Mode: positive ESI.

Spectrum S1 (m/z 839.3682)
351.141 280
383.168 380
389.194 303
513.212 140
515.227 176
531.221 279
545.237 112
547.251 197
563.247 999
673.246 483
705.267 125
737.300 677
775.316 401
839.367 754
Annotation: Tentative composition C39H60NaO18+. Retention 419 s.

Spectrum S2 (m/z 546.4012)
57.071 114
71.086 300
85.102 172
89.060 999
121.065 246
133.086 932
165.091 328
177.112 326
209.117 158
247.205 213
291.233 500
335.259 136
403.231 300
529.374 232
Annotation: [M+NH4]+ of C29H52O8; a weak lead is CCCCCCCCCc1ccc(OCCOCCOCCOCCOCCOCCOCCO)cc1 or something close to it. Class: Benzene and substituted derivatives. Retention 419 s.
Candidates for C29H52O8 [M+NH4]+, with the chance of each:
CCCCCCCCCc1ccc(OCCOCCOCCOCCOCCOCCOCCO)cc1 0.22
CCCCCCC(C)(C)c1ccc(OCCOCCOCCOCCOCCOCCOCCO)cc1 0.18
none of these 0.60

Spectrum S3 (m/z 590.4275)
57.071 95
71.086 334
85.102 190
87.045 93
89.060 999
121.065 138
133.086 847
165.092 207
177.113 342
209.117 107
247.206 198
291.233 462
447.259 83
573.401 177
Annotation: [M+NH4]+ of C31H56O9; a weak lead is CCCCCCCCCc1ccc(OCCOCCOCCOCCOCCOCCOCCOCCO)cc1 or something close to it. Class: Phenol ethers. Retention 419 s.
Candidates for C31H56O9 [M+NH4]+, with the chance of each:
CCCCCCCCCc1ccc(OCCOCCOCCOCCOCCOCCOCCOCCO)cc1 0.42
CCCCCCC(C)(C)c1ccc(OCCOCCOCCOCCOCCOCCOCCOCCO)cc1 0.07
CCC(C)CCC(CC)c1ccc(OCCOCCOCCOCCOCCOCCOCCOCCO)cc1 0.03
none of these 0.48

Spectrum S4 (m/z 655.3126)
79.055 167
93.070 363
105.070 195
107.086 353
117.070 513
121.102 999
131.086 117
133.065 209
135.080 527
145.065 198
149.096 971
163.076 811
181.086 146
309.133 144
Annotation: Tentative formulas, best first: C36H47O11+ 0.62. Top candidate: [M+H]+ of C36H46O11. Low-mass fragments fit 131.086 C10H11+, 117.070 C9H9+, 107.086 C8H11+, 105.070 C8H9+, 93.070 C7H9+, 79.055 C6H7+. Retention 419 s.

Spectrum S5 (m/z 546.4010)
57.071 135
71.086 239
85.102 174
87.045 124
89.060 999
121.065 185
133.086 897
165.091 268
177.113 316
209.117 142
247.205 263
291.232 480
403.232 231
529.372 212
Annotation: [M+NH4]+ of C29H52O8; a weak lead is CCCCCCCCCc1ccc(OCCOCCOCCOCCOCCOCCOCCO)cc1 or something close to it. Retention 420 s.
Candidates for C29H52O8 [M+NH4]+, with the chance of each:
CCCCCCCCCc1ccc(OCCOCCOCCOCCOCCOCCOCCO)cc1 0.22
CCCCCCC(C)(C)c1ccc(OCCOCCOCCOCCOCCOCCOCCO)cc1 0.18
none of these 0.60

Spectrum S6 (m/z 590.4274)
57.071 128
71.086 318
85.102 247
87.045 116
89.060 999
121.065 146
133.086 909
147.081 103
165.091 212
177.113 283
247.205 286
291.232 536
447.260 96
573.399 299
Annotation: [M+NH4]+ of C31H56O9; a weak lead is CCCCCCCCCc1ccc(OCCOCCOCCOCCOCCOCCOCCOCCO)cc1 or something close to it. Class: Phenol ethers. Retention 420 s.
Candidates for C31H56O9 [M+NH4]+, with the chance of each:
CCCCCCCCCc1ccc(OCCOCCOCCOCCOCCOCCOCCOCCO)cc1 0.42
CCCCCCC(C)(C)c1ccc(OCCOCCOCCOCCOCCOCCOCCOCCO)cc1 0.07
CCC(C)CCC(CC)c1ccc(OCCOCCOCCOCCOCCOCCOCCOCCO)cc1 0.03
none of these 0.48

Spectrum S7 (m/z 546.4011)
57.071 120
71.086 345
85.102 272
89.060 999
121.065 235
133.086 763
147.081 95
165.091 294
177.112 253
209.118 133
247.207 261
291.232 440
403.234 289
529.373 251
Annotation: [M+NH4]+ of C29H52O8; a weak lead is CCCCCCCCCc1ccc(OCCOCCOCCOCCOCCOCCOCCO)cc1 or something close to it. Class: Benzene and substituted derivatives. Retention 421 s.
Candidates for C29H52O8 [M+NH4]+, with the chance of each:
CCCCCCCCCc1ccc(OCCOCCOCCOCCOCCOCCOCCO)cc1 0.22
CCCCCCC(C)(C)c1ccc(OCCOCCOCCOCCOCCOCCOCCO)cc1 0.18
none of these 0.60

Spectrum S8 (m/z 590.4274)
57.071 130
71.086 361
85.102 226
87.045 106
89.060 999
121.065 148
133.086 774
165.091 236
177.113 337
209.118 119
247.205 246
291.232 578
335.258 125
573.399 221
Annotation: [M+NH4]+ of C31H56O9; a weak lead is CCCCCCCCCc1ccc(OCCOCCOCCOCCOCCOCCOCCOCCO)cc1 or something close to it. Class: Phenol ethers. Retention 421 s.
Candidates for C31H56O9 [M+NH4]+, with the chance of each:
CCCCCCCCCc1ccc(OCCOCCOCCOCCOCCOCCOCCOCCO)cc1 0.42
CCCCCCC(C)(C)c1ccc(OCCOCCOCCOCCOCCOCCOCCOCCO)cc1 0.07
CCC(C)CCC(CC)c1ccc(OCCOCCOCCOCCOCCOCCOCCOCCO)cc1 0.03
none of these 0.48

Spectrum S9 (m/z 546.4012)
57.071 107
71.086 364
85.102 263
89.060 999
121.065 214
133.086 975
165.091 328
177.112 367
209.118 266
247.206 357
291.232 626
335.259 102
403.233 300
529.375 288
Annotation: [M+NH4]+ of C29H52O8; a weak lead is CCCCCCCCCc1ccc(OCCOCCOCCOCCOCCOCCOCCO)cc1 or something close to it. Class: Benzene and substituted derivatives. Retention 422 s.
Candidates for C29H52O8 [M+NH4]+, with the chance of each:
CCCCCCCCCc1ccc(OCCOCCOCCOCCOCCOCCOCCO)cc1 0.22
CCCCCCC(C)(C)c1ccc(OCCOCCOCCOCCOCCOCCOCCO)cc1 0.18
none of these 0.60

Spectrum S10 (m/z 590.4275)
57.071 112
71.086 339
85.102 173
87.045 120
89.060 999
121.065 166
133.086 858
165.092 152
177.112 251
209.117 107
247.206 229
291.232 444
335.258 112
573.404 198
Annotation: [M+NH4]+ of C31H56O9; a weak lead is CCCCCCCCCc1ccc(OCCOCCOCCOCCOCCOCCOCCOCCO)cc1 or something close to it. Retention 423 s.
Candidates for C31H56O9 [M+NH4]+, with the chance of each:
CCCCCCCCCc1ccc(OCCOCCOCCOCCOCCOCCOCCOCCO)cc1 0.30
CCCCCCC(C)(C)c1ccc(OCCOCCOCCOCCOCCOCCOCCOCCO)cc1 0.20
none of these 0.50

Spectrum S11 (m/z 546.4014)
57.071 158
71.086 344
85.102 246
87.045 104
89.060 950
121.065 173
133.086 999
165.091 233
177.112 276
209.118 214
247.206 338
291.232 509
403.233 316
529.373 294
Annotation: [M+NH4]+ of C29H52O8; a weak lead is CCCCCCCCCc1ccc(OCCOCCOCCOCCOCCOCCOCCO)cc1 or something close to it. Class: Benzene and substituted derivatives. Retention 423 s.
Candidates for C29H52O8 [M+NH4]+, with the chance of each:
CCCCCCCCCc1ccc(OCCOCCOCCOCCOCCOCCOCCO)cc1 0.22
CCCCCCC(C)(C)c1ccc(OCCOCCOCCOCCOCCOCCOCCO)cc1 0.18
none of these 0.60

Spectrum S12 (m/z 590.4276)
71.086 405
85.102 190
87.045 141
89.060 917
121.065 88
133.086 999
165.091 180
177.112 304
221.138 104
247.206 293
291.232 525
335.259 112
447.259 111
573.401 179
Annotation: [M+NH4]+ of C31H56O9; a weak lead is CCCCCCCCCc1ccc(OCCOCCOCCOCCOCCOCCOCCOCCO)cc1 or something close to it. Class: Phenol ethers. Retention 423 s.
Candidates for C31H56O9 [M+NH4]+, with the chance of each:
CCCCCCCCCc1ccc(OCCOCCOCCOCCOCCOCCOCCOCCO)cc1 0.30
CCCCCCC(C)(C)c1ccc(OCCOCCOCCOCCOCCOCCOCCOCCO)cc1 0.20
none of these 0.50

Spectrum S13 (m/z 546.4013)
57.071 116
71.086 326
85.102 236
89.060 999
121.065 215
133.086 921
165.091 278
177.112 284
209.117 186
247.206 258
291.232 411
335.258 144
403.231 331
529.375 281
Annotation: [M+NH4]+ of C29H52O8; a weak lead is CCCCCCCCCc1ccc(OCCOCCOCCOCCOCCOCCOCCO)cc1 or something close to it. Retention 424 s.
Candidates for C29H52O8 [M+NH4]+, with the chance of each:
CCCCCCCCCc1ccc(OCCOCCOCCOCCOCCOCCOCCO)cc1 0.22
CCCCCCC(C)(C)c1ccc(OCCOCCOCCOCCOCCOCCOCCO)cc1 0.18
none of these 0.60

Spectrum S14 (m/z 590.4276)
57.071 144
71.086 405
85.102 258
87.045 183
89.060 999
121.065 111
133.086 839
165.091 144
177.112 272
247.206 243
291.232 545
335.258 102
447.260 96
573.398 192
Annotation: [M+NH4]+ of C31H56O9; a weak lead is CCCCCCCCCc1ccc(OCCOCCOCCOCCOCCOCCOCCOCCO)cc1 or something close to it. Class: Phenol ethers. Retention 424 s.
Candidates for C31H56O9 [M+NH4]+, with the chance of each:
CCCCCCCCCc1ccc(OCCOCCOCCOCCOCCOCCOCCOCCO)cc1 0.42
CCCCCCC(C)(C)c1ccc(OCCOCCOCCOCCOCCOCCOCCOCCO)cc1 0.07
CCC(C)CCC(CC)c1ccc(OCCOCCOCCOCCOCCOCCOCCOCCO)cc1 0.03
none of these 0.48

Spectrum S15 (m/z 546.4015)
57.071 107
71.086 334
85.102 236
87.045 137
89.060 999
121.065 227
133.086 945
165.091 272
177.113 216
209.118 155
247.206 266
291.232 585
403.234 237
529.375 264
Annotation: [M+NH4]+ of C29H52O8; a weak lead is CCCCCCCCCc1ccc(OCCOCCOCCOCCOCCOCCOCCO)cc1 or something close to it. Class: Benzene and substituted derivatives. Retention 425 s.
Candidates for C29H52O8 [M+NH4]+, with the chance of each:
CCCCCCCCCc1ccc(OCCOCCOCCOCCOCCOCCOCCO)cc1 0.22
CCCCCCC(C)(C)c1ccc(OCCOCCOCCOCCOCCOCCOCCO)cc1 0.18
none of these 0.60

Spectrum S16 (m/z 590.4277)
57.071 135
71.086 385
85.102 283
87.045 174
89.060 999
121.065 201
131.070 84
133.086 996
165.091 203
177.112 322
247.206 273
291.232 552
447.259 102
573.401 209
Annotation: [M+NH4]+ of C31H56O9; a weak lead is CCCCCCCCCc1ccc(OCCOCCOCCOCCOCCOCCOCCOCCO)cc1 or something close to it. Class: Phenol ethers. Retention 425 s.
Candidates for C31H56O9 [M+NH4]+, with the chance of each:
CCCCCCCCCc1ccc(OCCOCCOCCOCCOCCOCCOCCOCCO)cc1 0.42
CCCCCCC(C)(C)c1ccc(OCCOCCOCCOCCOCCOCCOCCOCCO)cc1 0.07
CCC(C)CCC(CC)c1ccc(OCCOCCOCCOCCOCCOCCOCCOCCO)cc1 0.03
none of these 0.48

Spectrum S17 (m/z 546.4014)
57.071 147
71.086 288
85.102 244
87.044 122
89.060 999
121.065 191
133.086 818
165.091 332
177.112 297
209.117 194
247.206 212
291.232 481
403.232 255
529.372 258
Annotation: [M+NH4]+ of C29H52O8; a weak lead is CCCCCCCCCc1ccc(OCCOCCOCCOCCOCCOCCOCCO)cc1 or something close to it. Retention 426 s.
Candidates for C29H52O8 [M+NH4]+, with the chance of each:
CCCCCCCCCc1ccc(OCCOCCOCCOCCOCCOCCOCCO)cc1 0.22
CCCCCCC(C)(C)c1ccc(OCCOCCOCCOCCOCCOCCOCCO)cc1 0.18
none of these 0.60

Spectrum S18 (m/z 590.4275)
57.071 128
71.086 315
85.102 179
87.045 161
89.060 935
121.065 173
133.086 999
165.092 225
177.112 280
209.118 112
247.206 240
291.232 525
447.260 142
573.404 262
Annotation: [M+NH4]+ of C31H56O9; a weak lead is CCCCCCCCCc1ccc(OCCOCCOCCOCCOCCOCCOCCOCCO)cc1 or something close to it. Class: Phenol ethers. Retention 426 s.
Candidates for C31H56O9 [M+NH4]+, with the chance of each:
CCCCCCCCCc1ccc(OCCOCCOCCOCCOCCOCCOCCOCCO)cc1 0.42
CCCCCCC(C)(C)c1ccc(OCCOCCOCCOCCOCCOCCOCCOCCO)cc1 0.07
CCC(C)CCC(CC)c1ccc(OCCOCCOCCOCCOCCOCCOCCOCCO)cc1 0.03
none of these 0.48

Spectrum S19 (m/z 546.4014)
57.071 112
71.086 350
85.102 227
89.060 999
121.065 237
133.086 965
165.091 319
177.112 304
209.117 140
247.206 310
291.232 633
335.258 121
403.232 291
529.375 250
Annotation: [M+NH4]+ of C29H52O8; a weak lead is CCCCCCCCCc1ccc(OCCOCCOCCOCCOCCOCCOCCO)cc1 or something close to it. Class: Benzene and substituted derivatives. Retention 426 s.
Candidates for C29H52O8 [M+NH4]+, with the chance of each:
CCCCCCCCCc1ccc(OCCOCCOCCOCCOCCOCCOCCO)cc1 0.22
CCCCCCC(C)(C)c1ccc(OCCOCCOCCOCCOCCOCCOCCO)cc1 0.18
none of these 0.60

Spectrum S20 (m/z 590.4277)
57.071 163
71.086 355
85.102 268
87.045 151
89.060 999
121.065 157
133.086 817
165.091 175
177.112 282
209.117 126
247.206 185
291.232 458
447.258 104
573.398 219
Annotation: [M+NH4]+ of C31H56O9; a weak lead is CCCCCCCCCc1ccc(OCCOCCOCCOCCOCCOCCOCCOCCO)cc1 or something close to it. Class: Phenol ethers. Retention 426 s.
Candidates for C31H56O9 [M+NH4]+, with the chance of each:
CCCCCCCCCc1ccc(OCCOCCOCCOCCOCCOCCOCCOCCO)cc1 0.42
CCCCCCC(C)(C)c1ccc(OCCOCCOCCOCCOCCOCCOCCOCCO)cc1 0.07
CCC(C)CCC(CC)c1ccc(OCCOCCOCCOCCOCCOCCOCCOCCO)cc1 0.03
none of these 0.48

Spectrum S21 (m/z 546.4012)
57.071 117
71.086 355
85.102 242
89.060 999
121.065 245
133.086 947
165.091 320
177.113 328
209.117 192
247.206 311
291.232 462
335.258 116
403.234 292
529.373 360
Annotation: [M+NH4]+ of C29H52O8; a weak lead is CCCCCCCCCc1ccc(OCCOCCOCCOCCOCCOCCOCCO)cc1 or something close to it. Class: Benzene and substituted derivatives. Retention 427 s.
Candidates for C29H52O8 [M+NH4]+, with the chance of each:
CCCCCCCCCc1ccc(OCCOCCOCCOCCOCCOCCOCCO)cc1 0.22
CCCCCCC(C)(C)c1ccc(OCCOCCOCCOCCOCCOCCOCCO)cc1 0.18
none of these 0.60

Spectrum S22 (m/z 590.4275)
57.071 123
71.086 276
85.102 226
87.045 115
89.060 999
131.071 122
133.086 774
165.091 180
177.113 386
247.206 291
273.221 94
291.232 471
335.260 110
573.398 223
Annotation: [M+NH4]+ of C31H56O9; a weak lead is CCCCCCCCCc1ccc(OCCOCCOCCOCCOCCOCCOCCOCCO)cc1 or something close to it. Class: Phenol ethers. Retention 427 s.
Candidates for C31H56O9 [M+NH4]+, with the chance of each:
CCCCCCCCCc1ccc(OCCOCCOCCOCCOCCOCCOCCOCCO)cc1 0.42
CCCCCCC(C)(C)c1ccc(OCCOCCOCCOCCOCCOCCOCCOCCO)cc1 0.07
CCC(C)CCC(CC)c1ccc(OCCOCCOCCOCCOCCOCCOCCOCCO)cc1 0.03
none of these 0.48

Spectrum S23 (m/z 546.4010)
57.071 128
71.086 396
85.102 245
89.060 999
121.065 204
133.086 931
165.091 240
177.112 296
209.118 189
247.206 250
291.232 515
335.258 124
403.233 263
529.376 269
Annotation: [M+NH4]+ of C29H52O8; a weak lead is CCCCCCCCCc1ccc(OCCOCCOCCOCCOCCOCCOCCO)cc1 or something close to it. Class: Benzene and substituted derivatives. Retention 428 s.
Candidates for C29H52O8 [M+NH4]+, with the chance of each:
CCCCCCCCCc1ccc(OCCOCCOCCOCCOCCOCCOCCO)cc1 0.22
CCCCCCC(C)(C)c1ccc(OCCOCCOCCOCCOCCOCCOCCO)cc1 0.18
none of these 0.60

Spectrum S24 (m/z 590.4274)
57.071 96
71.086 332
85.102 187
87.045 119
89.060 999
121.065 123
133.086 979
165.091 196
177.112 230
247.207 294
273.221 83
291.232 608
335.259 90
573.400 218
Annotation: [M+NH4]+ of C31H56O9; a weak lead is CCCCCCCCCc1ccc(OCCOCCOCCOCCOCCOCCOCCOCCO)cc1 or something close to it. Class: Phenol ethers. Retention 429 s.
Candidates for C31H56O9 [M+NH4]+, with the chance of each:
CCCCCCCCCc1ccc(OCCOCCOCCOCCOCCOCCOCCOCCO)cc1 0.42
CCCCCCC(C)(C)c1ccc(OCCOCCOCCOCCOCCOCCOCCOCCO)cc1 0.07
CCC(C)CCC(CC)c1ccc(OCCOCCOCCOCCOCCOCCOCCOCCO)cc1 0.03
none of these 0.48

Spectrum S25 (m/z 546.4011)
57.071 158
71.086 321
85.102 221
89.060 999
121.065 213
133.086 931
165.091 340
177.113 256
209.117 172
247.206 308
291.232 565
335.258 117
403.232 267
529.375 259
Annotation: [M+NH4]+ of C29H52O8; a weak lead is CCCCCCCCCc1ccc(OCCOCCOCCOCCOCCOCCOCCO)cc1 or something close to it. Class: Benzene and substituted derivatives. Retention 429 s.
Candidates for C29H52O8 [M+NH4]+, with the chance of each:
CCCCCCCCCc1ccc(OCCOCCOCCOCCOCCOCCOCCO)cc1 0.22
CCCCCCC(C)(C)c1ccc(OCCOCCOCCOCCOCCOCCOCCO)cc1 0.18
none of these 0.60

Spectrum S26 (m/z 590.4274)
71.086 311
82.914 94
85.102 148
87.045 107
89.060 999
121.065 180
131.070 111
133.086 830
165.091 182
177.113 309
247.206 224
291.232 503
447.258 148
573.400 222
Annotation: [M+NH4]+ of C31H56O9; a weak lead is CCCCCCCCCc1ccc(OCCOCCOCCOCCOCCOCCOCCOCCO)cc1 or something close to it. Class: Phenol ethers. Retention 430 s.
Candidates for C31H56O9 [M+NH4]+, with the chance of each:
CCCCCCCCCc1ccc(OCCOCCOCCOCCOCCOCCOCCOCCO)cc1 0.30
CCCCCCC(C)(C)c1ccc(OCCOCCOCCOCCOCCOCCOCCOCCO)cc1 0.20
none of these 0.50

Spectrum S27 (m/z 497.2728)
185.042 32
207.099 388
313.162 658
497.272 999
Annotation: Tentative formulas, best first: C24H42NaO9+ 0.42. Retention 430 s.

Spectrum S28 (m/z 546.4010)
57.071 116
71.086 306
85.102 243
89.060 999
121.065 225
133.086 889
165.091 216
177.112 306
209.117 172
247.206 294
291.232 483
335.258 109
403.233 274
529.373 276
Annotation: [M+NH4]+ of C29H52O8; a weak lead is CCCCCCCCCc1ccc(OCCOCCOCCOCCOCCOCCOCCO)cc1 or something close to it. Class: Benzene and substituted derivatives. Retention 430 s.
Candidates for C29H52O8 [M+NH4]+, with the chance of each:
CCCCCCCCCc1ccc(OCCOCCOCCOCCOCCOCCOCCO)cc1 0.22
CCCCCCC(C)(C)c1ccc(OCCOCCOCCOCCOCCOCCOCCO)cc1 0.18
none of these 0.60

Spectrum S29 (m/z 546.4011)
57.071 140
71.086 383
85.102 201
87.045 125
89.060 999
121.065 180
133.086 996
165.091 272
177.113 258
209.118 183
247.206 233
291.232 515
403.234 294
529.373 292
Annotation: [M+NH4]+ of C29H52O8; a weak lead is CCCCCCCCCc1ccc(OCCOCCOCCOCCOCCOCCOCCO)cc1 or something close to it. Class: Benzene and substituted derivatives. Retention 432 s.
Candidates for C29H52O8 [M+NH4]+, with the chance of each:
CCCCCCCCCc1ccc(OCCOCCOCCOCCOCCOCCOCCO)cc1 0.22
CCCCCCC(C)(C)c1ccc(OCCOCCOCCOCCOCCOCCOCCO)cc1 0.18
none of these 0.60

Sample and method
Species: Penstemon hirsutus
MS platform: Orbitrap Fusion
Sample: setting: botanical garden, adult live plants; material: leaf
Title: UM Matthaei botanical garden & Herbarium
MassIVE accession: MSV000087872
